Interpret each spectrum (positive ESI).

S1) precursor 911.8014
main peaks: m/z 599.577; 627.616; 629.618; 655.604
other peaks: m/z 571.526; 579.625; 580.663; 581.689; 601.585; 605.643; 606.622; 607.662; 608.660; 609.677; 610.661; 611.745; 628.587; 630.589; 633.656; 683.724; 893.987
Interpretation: Ion formula probably C57H108NaO6+. A better scan would help confirm this. RT = 72.7 min

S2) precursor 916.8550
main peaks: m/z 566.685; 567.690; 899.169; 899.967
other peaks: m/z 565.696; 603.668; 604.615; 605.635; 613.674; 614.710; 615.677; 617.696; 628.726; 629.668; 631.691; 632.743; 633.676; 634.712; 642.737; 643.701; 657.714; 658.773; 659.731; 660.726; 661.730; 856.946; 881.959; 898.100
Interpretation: Ion formula probably C59H112NO5+. The selected precursor is its M+2 isotope peak. RT = 72.8 min

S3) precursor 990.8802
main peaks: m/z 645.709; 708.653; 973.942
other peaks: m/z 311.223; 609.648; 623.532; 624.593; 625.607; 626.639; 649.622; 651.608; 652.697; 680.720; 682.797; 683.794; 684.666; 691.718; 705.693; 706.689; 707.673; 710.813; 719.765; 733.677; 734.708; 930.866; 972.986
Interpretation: Ion formula probably C65H116NO5+. A better scan would help confirm this. RT = 72.8 min

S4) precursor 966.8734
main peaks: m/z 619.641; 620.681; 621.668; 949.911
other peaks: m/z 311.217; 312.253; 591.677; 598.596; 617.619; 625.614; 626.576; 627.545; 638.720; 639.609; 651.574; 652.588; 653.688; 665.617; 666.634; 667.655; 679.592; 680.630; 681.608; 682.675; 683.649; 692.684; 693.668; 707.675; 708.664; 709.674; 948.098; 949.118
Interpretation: Ion formula probably C63H114NO5+. The selected precursor is its M+2 isotope peak. RT = 72.8 min

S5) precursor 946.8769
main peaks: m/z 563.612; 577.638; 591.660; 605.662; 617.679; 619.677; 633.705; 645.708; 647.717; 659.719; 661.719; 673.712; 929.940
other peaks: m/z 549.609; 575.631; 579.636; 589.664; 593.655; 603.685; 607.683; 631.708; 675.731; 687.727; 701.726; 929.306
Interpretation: Ion formula probably C60H116NO6+. RT = 72.9 min

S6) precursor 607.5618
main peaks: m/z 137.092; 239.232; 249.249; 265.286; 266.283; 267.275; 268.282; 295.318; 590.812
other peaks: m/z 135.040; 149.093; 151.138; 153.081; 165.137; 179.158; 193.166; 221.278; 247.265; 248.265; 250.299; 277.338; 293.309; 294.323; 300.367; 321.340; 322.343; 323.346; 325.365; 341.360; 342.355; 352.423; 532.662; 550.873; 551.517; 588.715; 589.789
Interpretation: The ion is C39H75O4+. A better scan would help confirm this. RT = 72.6 min

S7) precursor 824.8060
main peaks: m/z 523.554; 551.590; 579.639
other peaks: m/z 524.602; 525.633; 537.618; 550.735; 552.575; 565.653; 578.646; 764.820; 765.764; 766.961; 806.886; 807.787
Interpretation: Ion formula probably C52H106NO5+. A better scan would help confirm this. Some main peaks are unassigned, so the spectrum may be mixed. RT = 72.8 min

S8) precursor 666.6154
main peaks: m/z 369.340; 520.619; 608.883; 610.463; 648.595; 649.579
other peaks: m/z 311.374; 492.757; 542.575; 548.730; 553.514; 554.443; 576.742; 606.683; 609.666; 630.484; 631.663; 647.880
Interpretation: Ion formula probably C45H80NO2+. A better scan would help confirm this. RT = 72.7 min

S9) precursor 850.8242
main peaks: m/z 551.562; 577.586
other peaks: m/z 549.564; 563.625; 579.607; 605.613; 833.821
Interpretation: Ion formula probably C54H108NO5+. A better scan would help confirm this. Some main peaks are unassigned, so the spectrum may be mixed. RT = 72.7 min

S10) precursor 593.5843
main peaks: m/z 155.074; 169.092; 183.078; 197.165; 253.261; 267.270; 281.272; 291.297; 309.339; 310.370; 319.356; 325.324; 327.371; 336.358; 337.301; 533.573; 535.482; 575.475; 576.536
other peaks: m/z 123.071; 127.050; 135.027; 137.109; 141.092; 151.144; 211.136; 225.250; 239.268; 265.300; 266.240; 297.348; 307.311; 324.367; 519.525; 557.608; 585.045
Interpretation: Losses from the precursor: HCl to 557.608. By mass alone: 127.050 C5H7N2O2+. RT = 72.9 min

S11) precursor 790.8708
main peaks: m/z 534.598 [C37H76N+]; 535.602; 790.875 [C54H112NO+ precursor]
other peaks: m/z 282.316; 294.316; 296.332 [C20H42N+]; 297.335; 478.536; 506.567 [C35H72N+]; 520.583 [C36H74N+]; 521.587; 536.605; 538.593 [C36H76NO+]; 539.596; 562.629 [C39H80N+]; 563.633; 772.865 [C54H110N+ loss of H2O]; 773.869; 774.872
Interpretation: [M+H]+ of C54H111NO; a weak lead is N,N-dioctadecyloctadecan-1-amine oxide, CCCCCCCCCCCCCCCCCC[N+]([O-])(CCCCCCCCCCCCCCCCCC)CCCCCCCCCCCCCCCCCC or something close to it. Confidence 0.60. RT = 72.6 min.
Ranked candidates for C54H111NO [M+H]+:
- N,N-dioctadecyloctadecan-1-amine oxide, CCCCCCCCCCCCCCCCCC[N+]([O-])(CCCCCCCCCCCCCCCCCC)CCCCCCCCCCCCCCCCCC 60%
- other 40%

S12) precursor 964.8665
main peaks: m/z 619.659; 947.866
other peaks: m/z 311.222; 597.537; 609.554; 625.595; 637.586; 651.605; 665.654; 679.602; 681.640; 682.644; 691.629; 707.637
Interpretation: Ion formula probably C63H114NO5+. A better scan would help confirm this. RT = 72.7 min

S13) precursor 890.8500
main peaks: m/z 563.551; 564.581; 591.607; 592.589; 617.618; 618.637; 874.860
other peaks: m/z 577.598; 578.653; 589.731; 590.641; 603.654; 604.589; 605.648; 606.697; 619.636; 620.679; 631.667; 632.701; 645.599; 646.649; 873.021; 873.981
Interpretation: Ion formula probably C57H112NO5+. RT = 72.9 min

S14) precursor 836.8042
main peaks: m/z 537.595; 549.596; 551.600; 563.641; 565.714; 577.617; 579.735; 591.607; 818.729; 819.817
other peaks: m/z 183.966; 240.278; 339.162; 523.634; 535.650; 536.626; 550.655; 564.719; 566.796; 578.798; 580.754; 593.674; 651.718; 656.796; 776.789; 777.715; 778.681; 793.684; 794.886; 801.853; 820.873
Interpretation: Ion formula probably C53H106NO5+. RT = 72.8 min

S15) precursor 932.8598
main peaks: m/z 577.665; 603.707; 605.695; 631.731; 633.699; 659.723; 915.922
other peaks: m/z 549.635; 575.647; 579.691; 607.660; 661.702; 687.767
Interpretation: Ion formula probably C59H114NO6+. A better scan would help confirm this. RT = 72.7 min

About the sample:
Sample origin: Homo sapiens
Mass spectrometer: LTQ Orbitrap Velos
Sample: method: lipidomics, positive mode; time: 12 hours; treatment: MERS-CoV expressing RFP infection; material: Calu-3 2B4 cells
Dataset: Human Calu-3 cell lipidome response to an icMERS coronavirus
